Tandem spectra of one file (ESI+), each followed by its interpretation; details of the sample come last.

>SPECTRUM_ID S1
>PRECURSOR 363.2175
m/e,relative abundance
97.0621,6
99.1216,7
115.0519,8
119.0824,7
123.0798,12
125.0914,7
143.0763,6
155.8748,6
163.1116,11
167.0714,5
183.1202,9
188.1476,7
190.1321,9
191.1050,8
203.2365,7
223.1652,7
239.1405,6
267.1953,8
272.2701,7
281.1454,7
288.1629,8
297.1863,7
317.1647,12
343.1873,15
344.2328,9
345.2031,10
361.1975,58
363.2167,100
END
Composition C21H31O5+; not identified further. This scan alone may not settle the call. Observed at 4.3 min.

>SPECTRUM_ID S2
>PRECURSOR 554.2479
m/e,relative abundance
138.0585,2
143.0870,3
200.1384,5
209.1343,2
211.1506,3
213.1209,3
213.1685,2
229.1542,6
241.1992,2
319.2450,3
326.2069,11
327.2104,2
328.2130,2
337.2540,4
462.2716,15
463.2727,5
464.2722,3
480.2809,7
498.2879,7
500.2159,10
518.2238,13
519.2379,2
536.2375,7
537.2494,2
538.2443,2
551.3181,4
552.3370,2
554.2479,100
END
Precursor loses H2O to 536.2375, 3 H2O to 500.2159. Observed at 4.3 min.

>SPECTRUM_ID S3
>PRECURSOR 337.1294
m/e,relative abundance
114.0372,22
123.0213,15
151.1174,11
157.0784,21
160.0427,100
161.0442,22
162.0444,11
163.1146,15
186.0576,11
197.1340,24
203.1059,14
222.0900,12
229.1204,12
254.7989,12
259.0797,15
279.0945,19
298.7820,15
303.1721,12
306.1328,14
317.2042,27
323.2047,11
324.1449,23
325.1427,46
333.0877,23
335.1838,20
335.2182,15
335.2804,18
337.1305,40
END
Not annotated. Observed at 4.3 min.

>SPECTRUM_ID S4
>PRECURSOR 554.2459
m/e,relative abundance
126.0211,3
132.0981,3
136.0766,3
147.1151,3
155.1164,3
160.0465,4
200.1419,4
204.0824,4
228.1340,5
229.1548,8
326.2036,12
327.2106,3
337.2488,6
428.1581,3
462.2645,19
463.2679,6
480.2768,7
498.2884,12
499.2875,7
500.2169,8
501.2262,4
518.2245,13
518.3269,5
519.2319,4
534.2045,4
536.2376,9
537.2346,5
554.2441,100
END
Precursor loses H2O to 536.2376, 2 H2O to 518.2245, 3 H2O to 500.2169. By mass alone: 136.0766 C8H10NO+. Observed at 4.4 min.

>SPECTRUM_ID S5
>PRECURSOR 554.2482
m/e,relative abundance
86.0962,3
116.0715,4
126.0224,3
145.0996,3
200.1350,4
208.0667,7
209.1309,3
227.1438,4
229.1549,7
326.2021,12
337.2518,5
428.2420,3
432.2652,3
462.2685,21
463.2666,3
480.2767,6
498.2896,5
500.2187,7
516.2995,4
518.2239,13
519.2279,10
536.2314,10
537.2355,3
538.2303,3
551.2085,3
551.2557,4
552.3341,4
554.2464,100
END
Precursor loses 3 H2O to 500.2187. By mass alone: 116.0715 C5H10NO2+, 86.0962 C5H12N+. Observed at 4.4 min.

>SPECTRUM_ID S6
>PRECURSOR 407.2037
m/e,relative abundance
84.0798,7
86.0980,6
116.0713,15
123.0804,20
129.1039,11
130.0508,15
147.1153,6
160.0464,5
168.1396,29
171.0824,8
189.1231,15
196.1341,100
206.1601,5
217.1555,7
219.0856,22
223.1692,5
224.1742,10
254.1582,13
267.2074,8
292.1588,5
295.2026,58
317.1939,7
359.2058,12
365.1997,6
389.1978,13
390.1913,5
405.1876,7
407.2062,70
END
C18H35N2O4S2+; most likely C18H34N2O4S2 as [M+H]+. No structure assigned. This scan alone may not settle the call. Confidence 0.82. Observed at 4.4 min.
Fragment ions: m/z 84.0798 C5H10N+; m/z 116.0713 C5H10NO2+; m/z 123.0804 C8H11O+; m/z 130.0508 C5H8NO3+; m/z 168.1396 C10H18NO+; m/z 189.1231 C8H17N2O3+; m/z 196.1341 C11H18NO2+; m/z 217.1555 C10H21N2O3+; m/z 223.1692 C14H23O2+; m/z 254.1582 C14H24NOS+; m/z 267.2074 C15H27N2O2+; m/z 292.1588 C13H26NO4S+; m/z 295.2026 C16H27N2O3+; m/z 407.2062 C18H35N2O4S2+ precursor
Possible structures for C18H34N2O4S2 [M+H]+ (probability): 0.10 CSCCC(CCCCC(=O)NCCCCC(NC(C)=O)C(=O)O)SC (in silico); 0.90 not listed

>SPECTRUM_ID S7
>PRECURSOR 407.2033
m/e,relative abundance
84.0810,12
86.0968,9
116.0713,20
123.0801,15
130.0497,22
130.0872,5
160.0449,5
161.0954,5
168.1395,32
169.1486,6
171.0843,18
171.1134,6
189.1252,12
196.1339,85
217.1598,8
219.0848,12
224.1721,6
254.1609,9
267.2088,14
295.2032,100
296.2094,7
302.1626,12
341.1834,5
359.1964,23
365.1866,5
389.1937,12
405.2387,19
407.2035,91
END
C18H35N2O4S2+; most likely C18H34N2O4S2 as [M+H]+. No structure assigned. This scan alone may not settle the call. Confidence 0.86. Observed at 4.4 min.
Fragment ions: m/z 84.0810 C5H10N+; m/z 86.0968 C5H12N+; m/z 116.0713 C5H10NO2+; m/z 123.0801 C8H11O+; m/z 130.0497 C5H8NO3+; m/z 130.0872 C6H12NO2+; m/z 161.0954 C11H13O+; m/z 168.1395 C10H18NO+; m/z 171.0843 C9H15OS+; m/z 171.1134 C8H15N2O2+; m/z 196.1339 C11H18NO2+; m/z 217.1598 C15H21O+; m/z 219.0848 C13H15OS+; m/z 267.2088 C15H27N2O2+; m/z 302.1626 C15H28NOS2+; m/z 341.1834 C15H33O4S2+ (C3H2N2 lost); m/z 389.1937 C18H33N2O3S2+ (H2O lost); m/z 407.2035 C18H35N2O4S2+ precursor
Possible structures for C18H34N2O4S2 [M+H]+ (probability): 0.10 CSCCC(CCCCC(=O)NCCCCC(NC(C)=O)C(=O)O)SC (in silico); 0.90 not listed

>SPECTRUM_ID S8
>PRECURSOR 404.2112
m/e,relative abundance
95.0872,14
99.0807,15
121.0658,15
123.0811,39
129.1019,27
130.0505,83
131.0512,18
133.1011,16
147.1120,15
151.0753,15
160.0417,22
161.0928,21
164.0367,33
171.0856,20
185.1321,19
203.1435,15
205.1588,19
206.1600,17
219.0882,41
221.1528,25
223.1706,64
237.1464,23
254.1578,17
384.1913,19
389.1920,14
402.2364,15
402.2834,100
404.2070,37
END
Best ion formula, uncertain: C19H34NO6S+. This scan alone may not settle the call. Confidence 0.82. Observed at 4.4 min.
Fragment ions: m/z 99.0807 C6H11O+; m/z 121.0658 C8H9O+; m/z 123.0811 C8H11O+; m/z 130.0505 C5H8NO3+; m/z 133.1011 C10H13+; m/z 151.0753 C9H11O2+; m/z 164.0367 C5H10NO3S+; m/z 185.1321 C14H17+; m/z 203.1435 C14H19O+; m/z 205.1588 C14H21O+; m/z 219.0882 C12H13NO3+•; m/z 221.1528 C14H21O2+; m/z 223.1706 C14H23O2+; m/z 254.1578 C14H24NOS+; m/z 404.2070 C19H34NO6S+ precursor

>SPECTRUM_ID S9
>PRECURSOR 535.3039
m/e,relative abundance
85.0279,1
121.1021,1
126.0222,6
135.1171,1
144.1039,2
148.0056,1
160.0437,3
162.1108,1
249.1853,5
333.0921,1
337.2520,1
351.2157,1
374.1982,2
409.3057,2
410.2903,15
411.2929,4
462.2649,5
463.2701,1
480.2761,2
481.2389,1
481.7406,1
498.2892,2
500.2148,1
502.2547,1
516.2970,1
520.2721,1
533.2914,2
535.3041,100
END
C25H47N2O8S+; most likely C25H46N2O8S as [M+H]+. No structure assigned. Confidence 0.77. Observed at 4.5 min.
Fragment ions: m/z 85.0279 C4H5O2+; m/z 121.1021 C9H13+; m/z 126.0222 C2H8NO3S+; m/z 135.1171 C10H15+; m/z 148.0056 C4H6NO3S+; m/z 160.0437 C6H10NO2S+; m/z 249.1853 C16H25O2+; m/z 351.2157 C20H31O5+; m/z 374.1982 C18H32NO5S+; m/z 409.3057 C23H41N2O4+; m/z 410.2903 C23H40NO5+; m/z 535.3041 C25H47N2O8S+ precursor
Possible structures for C25H46N2O8S [M+H]+ (probability): 0.21 C[N+](C)(C)CC(CC(=O)[O-])OC(=O)CCCCCCCC=CCCCCCC(=O)NCCS(=O)(=O)O (in silico); 0.79 not listed

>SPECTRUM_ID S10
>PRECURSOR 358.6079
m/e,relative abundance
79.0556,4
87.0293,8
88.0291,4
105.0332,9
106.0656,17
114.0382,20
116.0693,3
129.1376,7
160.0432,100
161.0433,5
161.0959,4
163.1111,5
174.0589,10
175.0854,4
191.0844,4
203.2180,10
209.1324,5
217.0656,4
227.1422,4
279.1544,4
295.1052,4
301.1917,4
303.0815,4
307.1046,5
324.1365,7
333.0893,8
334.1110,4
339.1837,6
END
By mass alone: 129.1376 C7H17N2+, 106.0656 C7H8N+. Observed at 4.5 min.

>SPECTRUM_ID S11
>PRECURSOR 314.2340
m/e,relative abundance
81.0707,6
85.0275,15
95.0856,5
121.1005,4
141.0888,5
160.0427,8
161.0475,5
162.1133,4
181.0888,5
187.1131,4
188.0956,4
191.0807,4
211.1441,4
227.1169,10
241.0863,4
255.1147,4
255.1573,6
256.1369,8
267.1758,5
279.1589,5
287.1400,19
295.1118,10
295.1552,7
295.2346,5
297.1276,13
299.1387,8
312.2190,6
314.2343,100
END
Best ion formula, uncertain: C17H32NO4+. This scan alone may not settle the call. Observed at 4.5 min.

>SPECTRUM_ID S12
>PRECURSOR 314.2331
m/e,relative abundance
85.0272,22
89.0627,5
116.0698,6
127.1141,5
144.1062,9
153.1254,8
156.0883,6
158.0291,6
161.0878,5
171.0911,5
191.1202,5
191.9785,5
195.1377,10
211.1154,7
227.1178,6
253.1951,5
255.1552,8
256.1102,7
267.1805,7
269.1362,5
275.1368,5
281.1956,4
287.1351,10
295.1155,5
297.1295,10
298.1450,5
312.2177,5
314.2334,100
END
Best ion formula, uncertain: C17H32NO4+. Observed at 4.5 min.

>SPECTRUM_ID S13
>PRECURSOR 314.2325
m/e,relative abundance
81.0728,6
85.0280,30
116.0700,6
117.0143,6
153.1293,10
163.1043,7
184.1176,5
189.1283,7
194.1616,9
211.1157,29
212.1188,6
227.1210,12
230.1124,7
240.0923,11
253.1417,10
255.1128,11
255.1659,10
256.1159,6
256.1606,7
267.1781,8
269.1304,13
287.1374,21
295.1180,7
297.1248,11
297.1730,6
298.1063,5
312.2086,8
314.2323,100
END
Best ion formula, uncertain: C17H32NO4+. Observed at 4.5 min.

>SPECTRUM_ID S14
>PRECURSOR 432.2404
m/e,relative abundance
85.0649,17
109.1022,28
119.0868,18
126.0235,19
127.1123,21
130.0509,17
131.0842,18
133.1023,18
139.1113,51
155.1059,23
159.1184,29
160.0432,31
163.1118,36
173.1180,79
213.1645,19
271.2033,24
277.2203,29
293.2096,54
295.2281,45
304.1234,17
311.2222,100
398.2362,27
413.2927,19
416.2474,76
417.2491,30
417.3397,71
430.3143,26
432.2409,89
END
By mass alone: 173.1180 C9H17O3+, 133.1023 C10H13+, 130.0509 C5H8NO3+, 127.1123 C8H15O+, 109.1022 C8H13+. Observed at 4.5 min.

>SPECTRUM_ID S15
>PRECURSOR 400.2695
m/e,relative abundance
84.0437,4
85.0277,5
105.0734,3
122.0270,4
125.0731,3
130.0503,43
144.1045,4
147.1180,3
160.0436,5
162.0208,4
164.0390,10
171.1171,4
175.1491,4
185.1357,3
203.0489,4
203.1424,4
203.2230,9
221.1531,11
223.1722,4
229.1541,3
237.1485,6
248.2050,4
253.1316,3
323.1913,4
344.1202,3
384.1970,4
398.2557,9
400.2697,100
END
Best ion formula, uncertain: C21H38NO6+. Confidence 0.63. Observed at 4.6 min.
Fragment ions: m/z 84.0437 C4H6NO+; m/z 85.0277 C4H5O2+; m/z 130.0503 C5H8NO3+; m/z 147.1180 C11H15+; m/z 171.1171 C13H15+; m/z 175.1491 C13H19+; m/z 203.1424 C14H19O+; m/z 221.1531 C14H21O2+; m/z 237.1485 C14H21O3+; m/z 400.2697 C21H38NO6+ precursor

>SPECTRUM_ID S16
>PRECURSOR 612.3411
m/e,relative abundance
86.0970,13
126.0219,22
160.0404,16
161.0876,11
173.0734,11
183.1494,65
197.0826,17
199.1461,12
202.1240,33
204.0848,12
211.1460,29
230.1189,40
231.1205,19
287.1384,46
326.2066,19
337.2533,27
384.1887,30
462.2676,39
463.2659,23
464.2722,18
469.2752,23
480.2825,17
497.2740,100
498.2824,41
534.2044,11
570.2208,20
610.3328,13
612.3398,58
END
C32H46N5O7+; most likely C32H45N5O7 as [M+H]+. No structure assigned. This scan alone may not settle the call. Confidence 0.81. Observed at 4.6 min.
Fragment ions: m/z 86.0970 C5H12N+; m/z 160.0404 C9H6NO2+; m/z 183.1494 C10H19N2O+; m/z 197.0826 C11H9N4+; m/z 202.1240 C13H16NO+; m/z 230.1189 C14H16NO2+; m/z 287.1384 C16H19N2O3+; m/z 326.2066 C16H28N3O4+; m/z 337.2533 C24H33O+; m/z 384.1887 C16H26N5O6+; m/z 463.2659 C24H37N3O6+•; m/z 464.2722 C31H34N3O+; m/z 469.2752 C30H35N3O2+•; m/z 480.2825 C23H38N5O6+; m/z 497.2740 C27H37N4O5+; m/z 498.2824 C29H40NO6+

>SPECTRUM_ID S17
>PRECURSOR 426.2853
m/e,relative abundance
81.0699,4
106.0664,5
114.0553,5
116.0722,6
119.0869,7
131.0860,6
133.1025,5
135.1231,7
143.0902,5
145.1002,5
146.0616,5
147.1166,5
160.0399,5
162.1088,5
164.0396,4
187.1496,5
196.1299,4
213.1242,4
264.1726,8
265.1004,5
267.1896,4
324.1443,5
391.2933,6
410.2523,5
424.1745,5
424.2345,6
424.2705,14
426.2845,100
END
Best ion formula, uncertain: C23H40NO6+. Observed at 4.6 min.

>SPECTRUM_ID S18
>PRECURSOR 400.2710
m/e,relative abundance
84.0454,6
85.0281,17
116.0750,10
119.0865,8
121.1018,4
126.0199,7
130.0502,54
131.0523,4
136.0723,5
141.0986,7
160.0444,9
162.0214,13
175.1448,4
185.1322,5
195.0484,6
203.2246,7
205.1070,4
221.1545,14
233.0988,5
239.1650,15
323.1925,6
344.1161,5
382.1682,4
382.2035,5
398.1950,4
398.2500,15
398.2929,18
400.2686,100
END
Best ion formula, uncertain: C21H38NO6+. This scan alone may not settle the call. Confidence 0.81. Observed at 4.6 min.
Fragment ions: m/z 84.0454 C4H6NO+; m/z 85.0281 C4H5O2+; m/z 119.0865 C9H11+; m/z 121.1018 C9H13+; m/z 130.0502 C5H8NO3+; m/z 185.1322 C14H17+; m/z 205.1070 C9H17O5+; m/z 221.1545 C14H21O2+; m/z 239.1650 C14H23O3+; m/z 400.2686 C21H38NO6+ precursor

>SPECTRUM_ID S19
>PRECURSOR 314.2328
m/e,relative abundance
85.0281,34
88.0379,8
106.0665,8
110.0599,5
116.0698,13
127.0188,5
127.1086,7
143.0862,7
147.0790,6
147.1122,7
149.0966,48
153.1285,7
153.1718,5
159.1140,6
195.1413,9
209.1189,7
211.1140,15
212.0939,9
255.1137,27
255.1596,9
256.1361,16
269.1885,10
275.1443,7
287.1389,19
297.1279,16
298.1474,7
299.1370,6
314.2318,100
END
Best ion formula, uncertain: C17H32NO4+. Observed at 4.6 min.

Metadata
Organism or sample type: Mus musculus
Instrument: maXis
Preparation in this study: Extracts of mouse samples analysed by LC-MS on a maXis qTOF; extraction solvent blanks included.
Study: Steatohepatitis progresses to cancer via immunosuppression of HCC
Tags: HCC, NAFLD, NASH
Accession: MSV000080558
